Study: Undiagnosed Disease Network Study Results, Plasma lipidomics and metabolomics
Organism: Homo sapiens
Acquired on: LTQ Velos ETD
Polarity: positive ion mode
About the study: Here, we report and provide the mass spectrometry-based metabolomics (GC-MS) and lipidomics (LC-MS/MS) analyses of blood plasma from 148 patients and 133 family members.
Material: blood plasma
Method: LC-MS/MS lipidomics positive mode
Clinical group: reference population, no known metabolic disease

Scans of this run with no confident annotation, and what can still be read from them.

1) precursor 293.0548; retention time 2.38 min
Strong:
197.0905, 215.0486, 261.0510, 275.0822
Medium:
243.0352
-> Reads as inorganic or metal-containing ion. A better scan would help confirm this.

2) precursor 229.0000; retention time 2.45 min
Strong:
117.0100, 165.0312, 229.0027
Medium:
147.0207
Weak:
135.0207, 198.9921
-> Reads as calcium adduct ion (CaC5H7N3O5+).

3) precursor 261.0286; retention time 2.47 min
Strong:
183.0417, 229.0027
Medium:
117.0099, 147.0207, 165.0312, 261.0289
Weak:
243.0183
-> Reads as metal adduct ion.
